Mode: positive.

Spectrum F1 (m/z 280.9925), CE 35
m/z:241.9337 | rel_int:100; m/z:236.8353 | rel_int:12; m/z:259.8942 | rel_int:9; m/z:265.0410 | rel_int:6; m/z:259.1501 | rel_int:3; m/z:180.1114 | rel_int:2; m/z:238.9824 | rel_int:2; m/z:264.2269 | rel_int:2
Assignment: Likely inorganic or metal-containing ion. Retention time: 609 s.

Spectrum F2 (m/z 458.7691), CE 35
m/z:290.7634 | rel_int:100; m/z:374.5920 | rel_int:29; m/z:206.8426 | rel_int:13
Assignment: Likely inorganic or metal-containing ion. This scan alone may not settle the call. Retention time: 639 s.

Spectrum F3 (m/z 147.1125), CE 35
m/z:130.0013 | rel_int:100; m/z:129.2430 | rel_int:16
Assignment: Ion formula probably C6H15N2O2+. This scan alone may not settle the call. Much of the strong signal is not assigned to this ion. Retention time: 623 s.

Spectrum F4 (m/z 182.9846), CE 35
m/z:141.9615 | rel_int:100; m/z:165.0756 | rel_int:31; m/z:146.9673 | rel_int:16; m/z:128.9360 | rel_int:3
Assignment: Likely inorganic or metal-containing ion. The spectrum may be mixed. Retention time: 632 s.

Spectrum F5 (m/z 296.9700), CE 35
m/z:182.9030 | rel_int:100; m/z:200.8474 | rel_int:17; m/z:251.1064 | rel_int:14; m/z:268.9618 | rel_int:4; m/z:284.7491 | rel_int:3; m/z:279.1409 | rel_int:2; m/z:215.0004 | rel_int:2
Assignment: Likely inorganic or metal-containing ion. Retention time: 598 s.

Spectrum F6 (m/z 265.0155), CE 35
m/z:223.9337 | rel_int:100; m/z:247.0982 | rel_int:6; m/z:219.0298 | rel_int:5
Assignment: Likely inorganic or metal-containing ion. This scan alone may not settle the call. Retention time: 622 s.

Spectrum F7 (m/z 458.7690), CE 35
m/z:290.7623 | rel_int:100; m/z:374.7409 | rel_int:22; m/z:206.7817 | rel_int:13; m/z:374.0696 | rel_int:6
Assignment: Likely inorganic or metal-containing ion. Retention time: 638 s.

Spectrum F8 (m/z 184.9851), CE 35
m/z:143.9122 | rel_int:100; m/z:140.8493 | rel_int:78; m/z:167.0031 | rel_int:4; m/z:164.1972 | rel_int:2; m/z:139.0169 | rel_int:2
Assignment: Likely inorganic or metal-containing ion. Retention time: 629 s.

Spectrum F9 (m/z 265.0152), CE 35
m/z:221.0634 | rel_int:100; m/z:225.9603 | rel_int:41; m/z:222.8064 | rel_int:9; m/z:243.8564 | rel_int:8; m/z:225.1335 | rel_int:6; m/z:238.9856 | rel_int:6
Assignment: Likely inorganic or metal-containing ion. This scan alone may not settle the call. Retention time: 594 s.

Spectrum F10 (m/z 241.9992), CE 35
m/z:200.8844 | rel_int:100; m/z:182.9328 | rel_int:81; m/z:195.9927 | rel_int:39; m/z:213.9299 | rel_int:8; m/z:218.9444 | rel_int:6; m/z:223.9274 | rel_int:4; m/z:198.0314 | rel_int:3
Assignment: Likely inorganic or metal-containing ion. Retention time: 591 s.

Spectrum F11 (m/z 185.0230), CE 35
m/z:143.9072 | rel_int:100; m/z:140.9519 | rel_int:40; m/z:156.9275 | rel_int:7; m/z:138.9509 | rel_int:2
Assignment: Likely inorganic or metal-containing ion. Retention time: 601 s.

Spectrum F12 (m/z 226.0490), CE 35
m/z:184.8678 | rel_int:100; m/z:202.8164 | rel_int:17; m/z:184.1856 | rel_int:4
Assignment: Likely inorganic or metal-containing ion. The spectrum may be mixed. Retention time: 613 s.

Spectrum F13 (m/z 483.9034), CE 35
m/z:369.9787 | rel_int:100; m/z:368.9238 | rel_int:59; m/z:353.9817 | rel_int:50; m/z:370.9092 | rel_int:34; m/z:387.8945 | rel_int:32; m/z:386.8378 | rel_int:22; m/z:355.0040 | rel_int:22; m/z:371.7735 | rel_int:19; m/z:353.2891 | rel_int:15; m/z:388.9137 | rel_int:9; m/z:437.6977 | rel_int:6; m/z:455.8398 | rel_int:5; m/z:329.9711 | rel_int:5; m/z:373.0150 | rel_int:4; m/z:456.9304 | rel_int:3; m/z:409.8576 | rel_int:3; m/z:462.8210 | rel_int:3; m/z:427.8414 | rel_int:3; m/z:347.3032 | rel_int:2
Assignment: Likely inorganic or metal-containing ion. Retention time: 602 s.

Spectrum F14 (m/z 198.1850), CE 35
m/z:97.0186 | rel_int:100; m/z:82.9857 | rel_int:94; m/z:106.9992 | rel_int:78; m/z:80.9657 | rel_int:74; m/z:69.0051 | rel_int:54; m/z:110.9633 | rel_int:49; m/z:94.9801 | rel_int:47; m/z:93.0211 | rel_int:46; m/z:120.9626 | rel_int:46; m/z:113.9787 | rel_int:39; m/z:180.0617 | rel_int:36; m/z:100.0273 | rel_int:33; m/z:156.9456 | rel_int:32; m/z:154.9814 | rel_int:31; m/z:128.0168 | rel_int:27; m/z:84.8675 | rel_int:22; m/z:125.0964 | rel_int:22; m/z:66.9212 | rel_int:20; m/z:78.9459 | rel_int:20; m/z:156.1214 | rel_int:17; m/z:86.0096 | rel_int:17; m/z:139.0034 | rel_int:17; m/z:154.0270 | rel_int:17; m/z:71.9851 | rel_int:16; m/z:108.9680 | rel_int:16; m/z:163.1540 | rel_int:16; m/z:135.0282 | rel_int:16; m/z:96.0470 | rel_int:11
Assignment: Ion formula probably C12H24NO+. This scan alone may not settle the call. Much of the strong signal is not assigned to this ion. The spectrum may be mixed. Retention time: 625 s.

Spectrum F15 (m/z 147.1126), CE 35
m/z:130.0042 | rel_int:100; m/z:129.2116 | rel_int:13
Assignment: Ion formula probably C6H15N2O2+. This scan alone may not settle the call. Much of the strong signal is not assigned to this ion. Retention time: 624 s.

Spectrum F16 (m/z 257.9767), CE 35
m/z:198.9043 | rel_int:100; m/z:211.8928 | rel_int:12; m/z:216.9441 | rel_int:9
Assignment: Likely inorganic or metal-containing ion. Retention time: 590 s.

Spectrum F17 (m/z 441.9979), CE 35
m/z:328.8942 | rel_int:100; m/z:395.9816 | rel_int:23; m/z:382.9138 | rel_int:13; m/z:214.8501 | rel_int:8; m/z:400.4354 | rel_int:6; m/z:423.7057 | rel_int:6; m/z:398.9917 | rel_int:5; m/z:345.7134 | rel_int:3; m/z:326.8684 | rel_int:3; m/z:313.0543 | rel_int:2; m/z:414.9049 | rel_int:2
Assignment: Likely inorganic or metal-containing ion. The spectrum may be mixed. Retention time: 610 s.

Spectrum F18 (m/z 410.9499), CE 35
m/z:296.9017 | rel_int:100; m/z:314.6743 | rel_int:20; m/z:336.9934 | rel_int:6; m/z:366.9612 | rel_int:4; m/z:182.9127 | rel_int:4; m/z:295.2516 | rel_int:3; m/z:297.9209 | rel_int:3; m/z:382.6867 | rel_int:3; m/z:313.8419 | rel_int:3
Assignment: Likely inorganic or metal-containing ion. Retention time: 604 s.

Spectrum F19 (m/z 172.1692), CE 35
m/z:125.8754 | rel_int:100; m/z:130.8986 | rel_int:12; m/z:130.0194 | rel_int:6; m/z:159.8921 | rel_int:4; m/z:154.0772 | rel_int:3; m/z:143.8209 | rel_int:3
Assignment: Ion formula probably C10H22NO+. Much of the strong signal is not assigned to this ion. The spectrum may be mixed. Retention time: 616 s.

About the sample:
Listed for the study as a whole: Petroselinum crispum, blank sample
Instrument: LTQ-FT (Thermo Fisher Scientific)
Sample: tissue: shoot; treatment: greenhouse grown, 34S labeled; organism: Petroselinum crispum
Title: LC-MS analysis of parsley
